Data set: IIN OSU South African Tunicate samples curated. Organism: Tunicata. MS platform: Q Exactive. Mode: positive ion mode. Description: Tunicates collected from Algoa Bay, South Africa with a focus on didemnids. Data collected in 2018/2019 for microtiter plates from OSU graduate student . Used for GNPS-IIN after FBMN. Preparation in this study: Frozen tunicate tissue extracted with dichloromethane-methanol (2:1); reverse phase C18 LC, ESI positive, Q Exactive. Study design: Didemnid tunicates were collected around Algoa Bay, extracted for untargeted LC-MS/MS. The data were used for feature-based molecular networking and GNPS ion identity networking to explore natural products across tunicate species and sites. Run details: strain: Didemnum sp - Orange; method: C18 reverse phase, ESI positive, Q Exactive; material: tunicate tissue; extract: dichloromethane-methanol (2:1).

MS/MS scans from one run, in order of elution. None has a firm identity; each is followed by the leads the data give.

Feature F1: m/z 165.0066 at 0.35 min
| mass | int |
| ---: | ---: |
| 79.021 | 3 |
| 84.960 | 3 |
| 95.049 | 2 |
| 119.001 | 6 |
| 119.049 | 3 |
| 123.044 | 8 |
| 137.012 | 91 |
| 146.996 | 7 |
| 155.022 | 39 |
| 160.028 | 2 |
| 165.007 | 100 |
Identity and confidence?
Tentative composition C5H6KN2O2+. May be an in-source fragment.
Annotated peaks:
- 165.007: precursor
- 146.996: C5H4KN2O+ (H2O lost)
- 137.012: C4H6KN2O+ (CO lost)
- 119.001: C4H4KN2+ (CH2O2 lost)

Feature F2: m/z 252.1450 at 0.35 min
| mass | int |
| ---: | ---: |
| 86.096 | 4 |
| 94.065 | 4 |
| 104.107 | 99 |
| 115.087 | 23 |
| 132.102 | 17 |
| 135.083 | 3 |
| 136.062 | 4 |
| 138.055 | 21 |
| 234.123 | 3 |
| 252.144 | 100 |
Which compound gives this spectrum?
Ion C10H22NO6+, likely [M]+ of C10H22NO6; structure open.
Ranked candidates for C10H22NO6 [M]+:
- 20% C[N+](C)(C)CCOC(=O)C(O)C(O)C(O)CO (in silico)
- 80% not listed
Annotated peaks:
- 252.144: precursor
- 138.055: C7H8NO2+
- 132.102: C6H14NO2+
- 104.107: C5H14NO+
- 94.065: C6H8N+
- 86.096: C5H12N+

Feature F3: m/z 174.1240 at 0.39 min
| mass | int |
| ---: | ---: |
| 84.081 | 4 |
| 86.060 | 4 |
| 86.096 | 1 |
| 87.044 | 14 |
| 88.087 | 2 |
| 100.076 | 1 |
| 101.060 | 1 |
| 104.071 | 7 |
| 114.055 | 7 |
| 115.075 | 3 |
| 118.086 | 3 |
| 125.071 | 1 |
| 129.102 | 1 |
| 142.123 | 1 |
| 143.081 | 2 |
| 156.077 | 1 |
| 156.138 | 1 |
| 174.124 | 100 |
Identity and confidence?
Ion C7H16N3O2+, likely [M+H]+ of C7H15N3O2; structure open.
Annotated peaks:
- 174.124: precursor
- 143.081: C6H11N2O2+ (CH5N lost)
- 129.102: C6H13N2O+ (CH3NO lost)
- 125.071: C6H9N2O+ (CH7NO lost)
- 118.086: C5H12NO2+ (C2H4N2 lost)
- 115.075: C6H11O2+ (CH5N3 lost)
- 114.055: C5H8NO2+ (C2H8N2 lost)
- 104.071: C4H10NO2+ (C3H6N2 lost)
- 101.060: C5H9O2+ (C2H7N3 lost)
- 100.076: C5H10NO+ (C2H6N2O lost)
- 88.087: C3H10N3+ (C4H6O2 lost)
- 87.044: C4H7O2+ (C3H9N3 lost)
- 86.096: C5H12N+ (C2H4N2O2 lost)
- 86.060: C4H8NO+ (C3H8N2O lost)
- 84.081: C5H10N+ (C2H6N2O2 lost)

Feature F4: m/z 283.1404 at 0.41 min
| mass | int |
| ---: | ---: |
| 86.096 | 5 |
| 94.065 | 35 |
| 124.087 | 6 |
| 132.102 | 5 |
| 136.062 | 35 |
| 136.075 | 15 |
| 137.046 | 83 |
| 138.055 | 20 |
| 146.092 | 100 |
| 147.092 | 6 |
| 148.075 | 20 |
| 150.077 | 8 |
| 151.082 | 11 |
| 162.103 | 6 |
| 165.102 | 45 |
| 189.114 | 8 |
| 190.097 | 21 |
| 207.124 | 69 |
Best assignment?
Fragments with one fitting formula: 147.092 C9H11N2+, 94.065 C6H8N+. Formula candidates: C12H19N4O4+ 0.21. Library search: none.

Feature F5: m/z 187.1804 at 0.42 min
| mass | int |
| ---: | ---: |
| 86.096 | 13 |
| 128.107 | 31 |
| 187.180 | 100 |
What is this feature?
Ion C10H23N2O+, likely [M+H]+ of C10H22N2O; structure open.
Annotated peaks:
- 187.180: precursor
- 128.107: C7H14NO+ (C3H9N lost)
- 86.096: C5H12N+

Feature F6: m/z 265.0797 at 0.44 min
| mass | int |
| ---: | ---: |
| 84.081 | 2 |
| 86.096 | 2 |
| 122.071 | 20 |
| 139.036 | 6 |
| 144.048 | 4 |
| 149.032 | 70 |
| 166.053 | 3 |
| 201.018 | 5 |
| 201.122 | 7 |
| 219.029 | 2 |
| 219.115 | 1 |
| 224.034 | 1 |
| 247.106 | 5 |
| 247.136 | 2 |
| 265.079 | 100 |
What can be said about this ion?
Likely Thymidine, Cc1cn(C2CC(O)C(CO)O2)c(=O)[nH]c1=O (C10H14N2O5, [M+Na]+). Class: Pyrimidine nucleosides.
Ranked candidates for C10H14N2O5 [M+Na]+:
- 74% Thymidine, Cc1cn(C2CC(O)C(CO)O2)c(=O)[nH]c1=O
- 26% not listed
Annotated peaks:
- 265.079: precursor
- 149.032: C5H6N2NaO2+
- 139.036: C5H8NaO3+

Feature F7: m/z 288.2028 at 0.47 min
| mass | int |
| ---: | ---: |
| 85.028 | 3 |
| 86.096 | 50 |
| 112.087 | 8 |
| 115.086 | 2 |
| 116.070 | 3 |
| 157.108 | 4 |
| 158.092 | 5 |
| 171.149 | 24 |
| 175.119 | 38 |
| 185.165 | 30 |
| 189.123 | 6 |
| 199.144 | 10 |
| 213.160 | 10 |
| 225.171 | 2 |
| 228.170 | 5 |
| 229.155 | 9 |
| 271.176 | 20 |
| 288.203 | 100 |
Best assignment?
Likely isoleucylarginine, CCC(C)C(N)C(=O)NC(CCCN=C(N)N)C(=O)O or a close isomer (C12H25N5O3, [M+H]+). Class: Carboxylic acids and derivatives.
Ranked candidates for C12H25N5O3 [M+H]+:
- 24% LR dipeptide, CC(C)CC(N)C(=O)NC(CCCN=C(N)N)C(=O)O
- 13% isoleucylarginine, CCC(C)C(N)C(=O)NC(CCCN=C(N)N)C(=O)O
- 63% not listed
Annotated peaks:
- 288.203: precursor
- 271.176: C12H23N4O3+ (NH3 lost)
- 229.155: C11H21N2O3+ (CH5N3 lost)
- 228.170: C11H22N3O2+ (CH4N2O lost)
- 225.171: C11H21N4O+ (CH5NO2 lost)
- 213.160: C11H21N2O2+ (CH5N3O lost)
- 199.144: C10H19N2O2+ (C2H7N3O lost)
- 189.123: C8H17N2O3+ (C4H9N3 lost)
- 185.165: C10H21N2O+
- 175.119: C6H15N4O2+
- 171.149: C9H19N2O+
- 158.092: C6H12N3O2+
- 157.108: C6H13N4O+
- 116.070: C5H10NO2+
- 115.086: C5H11N2O+
- 112.087: C5H10N3+
- 86.096: C5H12N+
- 85.028: C4H5O2+

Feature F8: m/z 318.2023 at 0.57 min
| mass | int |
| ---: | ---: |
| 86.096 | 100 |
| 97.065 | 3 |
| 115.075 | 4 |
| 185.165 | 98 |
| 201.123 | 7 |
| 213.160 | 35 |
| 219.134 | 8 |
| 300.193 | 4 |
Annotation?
[M+H]+ of C14H27N3O5; a weak lead is Ile-Ser-Val, CCC(C)C(N)C(=O)NC(CO)C(=O)NC(C(=O)O)C(C)C or something close to it. Class: Polypeptides.
Annotated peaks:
- 219.134: C9H19N2O4+ (C5H9NO lost)
- 213.160: C11H21N2O2+
- 201.123: C9H17N2O3+
- 185.165: C10H21N2O+
- 86.096: C5H12N+

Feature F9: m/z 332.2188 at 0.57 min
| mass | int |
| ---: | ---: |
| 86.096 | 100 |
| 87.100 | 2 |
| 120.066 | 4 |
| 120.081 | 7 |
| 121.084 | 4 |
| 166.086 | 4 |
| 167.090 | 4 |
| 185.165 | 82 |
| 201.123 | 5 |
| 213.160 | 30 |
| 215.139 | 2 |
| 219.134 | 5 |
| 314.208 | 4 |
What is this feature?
[M+H]+ of C15H29N3O5; a weak lead is Leu-Val-Thr, CC(C)CC(N)C(=O)NC(C(=O)NC(C(=O)O)C(C)O)C(C)C or something close to it. Class: Polypeptides.
Ranked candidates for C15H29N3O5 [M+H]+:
- 9% Leu-Val-Thr, CC(C)CC(N)C(=O)NC(C(=O)NC(C(=O)O)C(C)O)C(C)C
- 5% Val-Leu-Thr, CC(C)CC(NC(=O)C(N)C(C)C)C(=O)NC(C(=O)O)C(C)O
- 4% Ile-Val-Thr, CCC(C)C(N)C(=O)NC(C(=O)NC(C(=O)O)C(C)O)C(C)C
- 82% not listed
Annotated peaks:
- 219.134: C9H19N2O4+
- 213.160: C11H21N2O2+
- 201.123: C9H17N2O3+
- 185.165: C10H21N2O+
- 120.081: C8H10N+
- 86.096: C5H12N+

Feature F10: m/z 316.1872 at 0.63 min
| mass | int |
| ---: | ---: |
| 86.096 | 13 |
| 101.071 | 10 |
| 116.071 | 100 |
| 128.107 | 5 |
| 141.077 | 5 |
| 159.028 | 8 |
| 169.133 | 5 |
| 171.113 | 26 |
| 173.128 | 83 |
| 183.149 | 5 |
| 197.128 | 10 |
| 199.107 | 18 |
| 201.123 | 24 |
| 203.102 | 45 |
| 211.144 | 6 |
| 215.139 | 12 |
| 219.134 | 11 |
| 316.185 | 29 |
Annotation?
Ion C14H26N3O5+, likely [M+H]+ of C14H25N3O5; structure open. Class: Carboxylic acids and derivatives. A better scan would help confirm this.
Ranked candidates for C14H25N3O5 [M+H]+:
- 26% Thr-Val-Pro, CC(C)C(NC(=O)C(N)C(C)O)C(=O)N1CCCC1C(=O)O
- 4% Val-Thr-Pro, CC(C)C(N)C(=O)NC(C(=O)N1CCCC1C(=O)O)C(C)O
- 4% Leu-Ser-Pro, CC(C)CC(N)C(=O)NC(CO)C(=O)N1CCCC1C(=O)O
- 3% Ser-Leu-Pro, CC(C)CC(NC(=O)C(N)CO)C(=O)N1CCCC1C(=O)O
- 63% not listed
Annotated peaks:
- 316.185: precursor
- 219.134: C9H19N2O4+ (C5H7NO lost)
- 215.139: C10H19N2O3+
- 211.144: C11H19N2O2+
- 203.102: C8H15N2O4+
- 201.123: C9H17N2O3+
- 199.107: C9H15N2O3+
- 197.128: C10H17N2O2+
- 183.149: C10H19N2O+
- 173.128: C8H17N2O2+
- 171.113: C8H15N2O2+
- 169.133: C9H17N2O+
- 128.107: C7H14NO+
- 116.071: C5H10NO2+
- 101.071: C4H9N2O+
- 86.096: C5H12N+

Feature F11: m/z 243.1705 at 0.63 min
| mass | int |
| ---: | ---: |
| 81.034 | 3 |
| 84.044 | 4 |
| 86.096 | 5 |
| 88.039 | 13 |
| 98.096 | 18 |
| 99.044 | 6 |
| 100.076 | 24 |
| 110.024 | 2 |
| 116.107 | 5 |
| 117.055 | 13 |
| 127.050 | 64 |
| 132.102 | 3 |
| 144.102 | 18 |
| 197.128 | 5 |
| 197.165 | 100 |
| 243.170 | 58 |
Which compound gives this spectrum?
Ion C12H23N2O3+, likely [M+H]+ of C12H22N2O3; structure open. Class: Carboxylic acids and derivatives.
Annotated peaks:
- 243.170: precursor
- 197.165: C11H21N2O+ (CH2O2 lost)
- 197.128: C10H17N2O2+ (C2H6O lost)
- 144.102: C7H14NO2+ (C5H9NO lost)
- 127.050: C5H7N2O2+
- 117.055: C5H9O3+
- 116.107: C6H14NO+
- 100.076: C5H10NO+
- 99.044: C5H7O2+
- 98.096: C6H12N+
- 88.039: C3H6NO2+
- 86.096: C5H12N+

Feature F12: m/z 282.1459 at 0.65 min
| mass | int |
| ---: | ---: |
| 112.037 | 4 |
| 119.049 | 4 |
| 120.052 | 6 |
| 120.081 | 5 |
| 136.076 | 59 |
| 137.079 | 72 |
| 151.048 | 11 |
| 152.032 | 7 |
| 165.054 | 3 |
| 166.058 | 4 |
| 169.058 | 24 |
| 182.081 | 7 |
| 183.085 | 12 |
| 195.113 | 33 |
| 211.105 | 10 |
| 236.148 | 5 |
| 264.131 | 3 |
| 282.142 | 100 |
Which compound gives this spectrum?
Fragments with one fitting formula: 120.081 C8H10N+. Formula candidates: C13H20N3O4+ 0.19. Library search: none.

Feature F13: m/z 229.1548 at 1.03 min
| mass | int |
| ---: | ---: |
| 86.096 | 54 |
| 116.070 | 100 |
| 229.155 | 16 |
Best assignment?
Ion C11H21N2O3+, likely [M+H]+ of C11H20N2O3; structure open. Class: Carboxylic acids and derivatives.
Ranked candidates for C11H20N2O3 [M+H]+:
- 29% H-Ile-Pro-OH, CCC(C)C(N)C(=O)N1CCCC1C(=O)O
- 17% Leucylproline, CC(C)CC(N)C(=O)N1CCCC1C(=O)O
- 54% not listed
Annotated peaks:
- 229.155: precursor
- 116.070: C5H10NO2+
- 86.096: C5H12N+

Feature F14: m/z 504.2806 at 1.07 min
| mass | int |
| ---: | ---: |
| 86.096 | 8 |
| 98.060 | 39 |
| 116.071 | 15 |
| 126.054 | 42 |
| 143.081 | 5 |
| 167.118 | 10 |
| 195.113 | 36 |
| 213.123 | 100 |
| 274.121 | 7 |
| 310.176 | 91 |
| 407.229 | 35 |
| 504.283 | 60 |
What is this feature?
[M+H]+ of C25H37N5O6; a weak lead is O=C(O)C1CCCN1C(=O)C1CCCN1C(=O)C1CCCN1C(=O)C1CCCN1C(=O)C1CCCN1 or something close to it.
Ranked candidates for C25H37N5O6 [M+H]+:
- 54% O=C(O)C1CCCN1C(=O)C1CCCN1C(=O)C1CCCN1C(=O)C1CCCN1C(=O)C1CCCN1
- 46% not listed
Annotated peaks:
- 504.283: precursor
- 407.229: C20H31N4O5+ (C5H7NO lost)
- 310.176: C15H24N3O4+
- 213.123: C10H17N2O3+
- 195.113: C10H15N2O2+
- 167.118: C9H15N2O+
- 143.081: C6H11N2O2+
- 126.054: C6H8NO2+
- 116.071: C5H10NO2+
- 98.060: C5H8NO+
- 86.096: C5H12N+

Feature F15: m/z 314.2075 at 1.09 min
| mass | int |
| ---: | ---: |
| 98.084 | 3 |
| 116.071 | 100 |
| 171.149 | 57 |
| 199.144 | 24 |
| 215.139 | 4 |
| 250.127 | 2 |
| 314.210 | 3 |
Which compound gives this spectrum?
[M+H]+ of C15H27N3O4; a weak lead is Val-Val-Pro, CC(C)C(N)C(=O)NC(C(=O)N1CCCC1C(=O)O)C(C)C or something close to it. Class: Carboxylic acids and derivatives.
Ranked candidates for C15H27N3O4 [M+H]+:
- 68% Val-Val-Pro, CC(C)C(N)C(=O)NC(C(=O)N1CCCC1C(=O)O)C(C)C
- 32% not listed
Annotated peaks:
- 314.210: precursor
- 215.139: C10H19N2O3+ (C5H9NO lost)
- 199.144: C10H19N2O2+
- 171.149: C9H19N2O+
- 116.071: C5H10NO2+

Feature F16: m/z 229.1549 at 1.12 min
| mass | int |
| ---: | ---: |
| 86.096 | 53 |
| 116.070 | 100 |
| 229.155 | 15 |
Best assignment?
Ion C11H21N2O3+, likely [M+H]+ of C11H20N2O3; structure open. Class: Carboxylic acids and derivatives.
Ranked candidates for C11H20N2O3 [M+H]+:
- 29% H-Ile-Pro-OH, CCC(C)C(N)C(=O)N1CCCC1C(=O)O
- 17% Leucylproline, CC(C)CC(N)C(=O)N1CCCC1C(=O)O
- 54% not listed
Annotated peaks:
- 229.155: precursor
- 116.070: C5H10NO2+
- 86.096: C5H12N+

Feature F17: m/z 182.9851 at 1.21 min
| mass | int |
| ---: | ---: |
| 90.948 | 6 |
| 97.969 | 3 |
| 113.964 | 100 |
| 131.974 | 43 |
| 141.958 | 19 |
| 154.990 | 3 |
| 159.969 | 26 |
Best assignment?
Reads as inorganic or metal-containing ion.

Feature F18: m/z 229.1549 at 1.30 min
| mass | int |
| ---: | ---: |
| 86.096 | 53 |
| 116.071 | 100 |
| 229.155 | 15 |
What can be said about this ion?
[M+H]+ of C11H20N2O3; a weak lead is H-Ile-Pro-OH, CCC(C)C(N)C(=O)N1CCCC1C(=O)O or something close to it. Class: Carboxylic acids and derivatives.
Ranked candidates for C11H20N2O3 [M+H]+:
- 40% H-Ile-Pro-OH, CCC(C)C(N)C(=O)N1CCCC1C(=O)O
- 10% Leucylproline, CC(C)CC(N)C(=O)N1CCCC1C(=O)O
- 50% not listed
Annotated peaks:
- 229.155: precursor
- 116.071: C5H10NO2+
- 86.096: C5H12N+

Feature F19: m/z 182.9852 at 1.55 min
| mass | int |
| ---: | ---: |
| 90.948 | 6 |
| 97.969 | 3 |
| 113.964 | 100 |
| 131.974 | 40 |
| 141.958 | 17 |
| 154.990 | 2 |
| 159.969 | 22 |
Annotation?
Reads as inorganic or metal-containing ion.

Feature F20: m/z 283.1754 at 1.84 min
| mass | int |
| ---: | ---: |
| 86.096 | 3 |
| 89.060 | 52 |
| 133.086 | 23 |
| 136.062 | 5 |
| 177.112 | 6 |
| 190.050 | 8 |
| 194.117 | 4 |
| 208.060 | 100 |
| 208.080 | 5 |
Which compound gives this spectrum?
Composition C12H27O7+; not identified further. Much of the strong signal is not assigned to this ion.

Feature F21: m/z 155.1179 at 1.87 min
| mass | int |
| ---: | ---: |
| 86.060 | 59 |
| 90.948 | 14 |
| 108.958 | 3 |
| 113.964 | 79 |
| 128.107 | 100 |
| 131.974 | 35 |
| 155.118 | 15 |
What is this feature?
Ion C8H15N2O+, likely [M+H]+ of C8H14N2O; structure open.
Ranked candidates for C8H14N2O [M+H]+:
- 14% 4-propan-2-ylmorpholine-3-carbonitrile, CC(C)N1CCOCC1C#N
- 3% 2-methyl-2-morpholin-4-ylpropanenitrile, CC(C)(C#N)N1CCOCC1
- 83% not listed
Annotated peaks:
- 155.118: precursor
- 128.107: C7H14NO+ (HCN lost)
- 86.060: C4H8NO+ (C4H7N lost)

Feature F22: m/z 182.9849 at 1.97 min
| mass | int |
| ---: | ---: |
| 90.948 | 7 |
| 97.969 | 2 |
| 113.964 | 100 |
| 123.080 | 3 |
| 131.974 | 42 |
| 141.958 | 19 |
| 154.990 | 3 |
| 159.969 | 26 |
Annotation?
Reads as inorganic or metal-containing ion.

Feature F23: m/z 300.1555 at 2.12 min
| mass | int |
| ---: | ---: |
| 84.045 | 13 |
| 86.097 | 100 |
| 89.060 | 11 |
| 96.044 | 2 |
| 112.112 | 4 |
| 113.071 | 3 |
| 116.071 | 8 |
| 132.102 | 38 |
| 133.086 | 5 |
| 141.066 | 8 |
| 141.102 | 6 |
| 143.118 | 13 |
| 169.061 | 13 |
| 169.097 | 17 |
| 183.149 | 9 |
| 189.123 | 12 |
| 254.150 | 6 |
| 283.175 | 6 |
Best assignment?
Ion C13H22N3O5+, likely [M+H]+ of C13H21N3O5; structure open.
Ranked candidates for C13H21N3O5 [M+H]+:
- 15% CC(C)CC(NC(=O)CNC(=O)C1CCC(=O)N1)C(=O)O (in silico)
- 85% not listed
Annotated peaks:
- 254.150: C12H20N3O3+ (CH2O2 lost)
- 189.123: C8H17N2O3+
- 183.149: C10H19N2O+
- 169.097: C8H13N2O2+
- 169.061: C7H9N2O3+
- 143.118: C7H15N2O+
- 141.102: C7H13N2O+
- 141.066: C6H9N2O2+
- 133.086: C6H13O3+
- 132.102: C6H14NO2+
- 116.071: C5H10NO2+
- 112.112: C7H14N+
- 89.060: C4H9O2+
- 86.097: C5H12N+
- 84.045: C4H6NO+

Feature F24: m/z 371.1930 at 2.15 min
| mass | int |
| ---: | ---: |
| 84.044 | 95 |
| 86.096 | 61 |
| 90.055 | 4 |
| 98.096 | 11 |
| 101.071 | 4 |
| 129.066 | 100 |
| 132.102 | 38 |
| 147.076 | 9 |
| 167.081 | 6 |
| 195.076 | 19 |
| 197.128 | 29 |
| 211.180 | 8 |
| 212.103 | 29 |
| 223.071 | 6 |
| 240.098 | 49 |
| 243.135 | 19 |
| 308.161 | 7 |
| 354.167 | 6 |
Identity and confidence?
Ion C16H27N4O6+, likely [M+H]+ of C16H26N4O6; structure open.
Ranked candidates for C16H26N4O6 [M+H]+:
- 9% CC(C)CC(NC(=O)C(CCC(N)=O)NC(=O)C1CCC(=O)N1)C(=O)O (in silico)
- 3% CCC(C)C(NC(=O)C(CCC(N)=O)NC(=O)C1CCC(=O)N1)C(=O)O (in silico)
- 88% not listed
Annotated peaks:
- 354.167: C16H24N3O6+ (NH3 lost)
- 308.161: C15H22N3O4+ (CH5NO2 lost)
- 243.135: C11H19N2O4+
- 240.098: C10H14N3O4+
- 223.071: C10H11N2O4+
- 212.103: C9H14N3O3+
- 211.180: C12H23N2O+
- 197.128: C10H17N2O2+
- 195.076: C9H11N2O3+
- 167.081: C8H11N2O2+
- 147.076: C5H11N2O3+
- 132.102: C6H14NO2+
- 129.066: C5H9N2O2+
- 98.096: C6H12N+
- 86.096: C5H12N+
- 84.044: C4H6NO+

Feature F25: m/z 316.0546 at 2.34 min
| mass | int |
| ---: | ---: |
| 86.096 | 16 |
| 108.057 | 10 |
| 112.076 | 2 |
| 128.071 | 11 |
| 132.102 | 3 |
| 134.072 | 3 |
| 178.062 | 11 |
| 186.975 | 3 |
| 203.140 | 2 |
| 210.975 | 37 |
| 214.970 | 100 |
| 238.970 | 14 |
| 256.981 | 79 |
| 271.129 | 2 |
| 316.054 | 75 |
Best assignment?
Tentative composition C13H19BrNO3+.
Ranked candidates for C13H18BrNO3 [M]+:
- 25% 3-(3-bromo-4-methoxyphenyl)-2-(trimethylammonio)propanoate, COc1ccc(CC(C(=O)[O-])[N+](C)(C)C)cc1Br
- 75% not listed
Annotated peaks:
- 316.054: precursor
- 256.981: C10H10BrO3+ (C3H9N lost)
- 238.970: C10H8BrO2+ (C3H11NO lost)
- 214.970: C8H8BrO2+
- 210.975: C9H8BrO+
- 178.062: C10H10O3+•
- 128.071: C6H10NO2+
- 86.096: C5H12N+
